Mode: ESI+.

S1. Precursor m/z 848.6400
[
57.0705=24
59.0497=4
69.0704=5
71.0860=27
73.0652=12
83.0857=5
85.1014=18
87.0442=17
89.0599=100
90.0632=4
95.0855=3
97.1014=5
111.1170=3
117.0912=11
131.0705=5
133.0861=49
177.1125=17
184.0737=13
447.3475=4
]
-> Fragments with one fitting formula: 97.1014 C7H13+, 89.0599 C4H9O2+, 87.0442 C4H7O2+, 85.1014 C6H13+, 73.0652 C4H9O+, 71.0860 C5H11+, 69.0704 C5H9+, 57.0705 C4H9+. Possible markers: 89.0599 (polyethylene glycol unit). No formula scored well. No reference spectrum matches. Retention 5.0 min.

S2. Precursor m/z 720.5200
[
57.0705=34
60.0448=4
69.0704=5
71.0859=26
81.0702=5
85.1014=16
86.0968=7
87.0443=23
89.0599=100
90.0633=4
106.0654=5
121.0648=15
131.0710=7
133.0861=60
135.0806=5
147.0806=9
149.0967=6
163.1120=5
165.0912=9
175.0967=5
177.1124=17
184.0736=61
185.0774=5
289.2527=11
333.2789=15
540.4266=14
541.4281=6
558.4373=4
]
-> Formula candidates: C38H75NO9P+ (score 0.54, explains 100%). The first would be C38H74NO9P as [M+H]+. Under C38H75NO9P+: fragment formulas: 540.4266 C31H58NO6+, 333.2789 C22H37O2+, 289.2527 C20H33O+, 184.0736 C5H15NO4P+, 175.0967 C8H15O4+, 165.0912 C10H13O2+, 163.1120 C11H15O+, 149.0967 C10H13O+, 147.0806 C10H11O+, 135.0806 C9H11O+, 131.0710 C6H11O3+, 121.0648 C8H9O+, 106.0654 C7H8N+, 87.0443 C4H7O2+, 86.0968 C5H12N+, 85.1014 C6H13+, 81.0702 C6H9+, 71.0859 C5H11+, 69.0704 C5H9+, 57.0705 C4H9+. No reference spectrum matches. Retention 5.0 min.

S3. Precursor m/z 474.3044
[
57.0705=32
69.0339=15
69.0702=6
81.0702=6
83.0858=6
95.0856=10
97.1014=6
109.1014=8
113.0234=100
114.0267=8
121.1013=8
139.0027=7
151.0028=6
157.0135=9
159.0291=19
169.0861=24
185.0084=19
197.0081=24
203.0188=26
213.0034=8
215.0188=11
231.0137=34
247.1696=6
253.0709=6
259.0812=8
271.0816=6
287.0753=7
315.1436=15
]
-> Ion formula probably C24H44NO8+. This scan alone may not settle the call. Estimated probability 0.59. Retention 5.0 min.
Assigned peaks: m/z 315.1436 C15H23O7+ loss of C9H21NO; m/z 259.0812 C11H15O7+; m/z 253.0709 C12H13O6+; m/z 247.1696 C16H23O2+; m/z 231.0137 C8H7O8+; m/z 215.0188 C8H7O7+; m/z 213.0034 C8H5O7+; m/z 203.0188 C7H7O7+; m/z 197.0081 C8H5O6+; m/z 185.0084 C7H5O6+; m/z 169.0861 C9H13O3+; m/z 159.0291 C6H7O5+; m/z 157.0135 C6H5O5+; m/z 121.1013 C9H13+; m/z 113.0234 C5H5O3+; m/z 109.1014 C8H13+; m/z 97.1014 C7H13+; m/z 95.0856 C7H11+; m/z 83.0858 C6H11+; m/z 81.0702 C6H9+; m/z 69.0702 C5H9+; m/z 69.0339 C4H5O+; m/z 57.0705 C4H9+
Ranked candidates for C24H40O8 [M+NH4]+: CC(C)COC(=O)C1C(C(=O)OCC(C)C)C(C(=O)OCC(C)C)C1C(=O)OCC(C)C, p=0.08; CCCCOC(=O)C1C(C(=O)OCCCC)C(C(=O)OCCCC)C1C(=O)OCCCC (in silico), p=0.03; none of these, p=0.89

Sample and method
Source: Homo sapiens
Acquired on: Q Exactive
This injection: time: day 4; extract: ethanol-water (9:1); method: C18 reverse phase, positive ESI, Q Exactive; material: feces
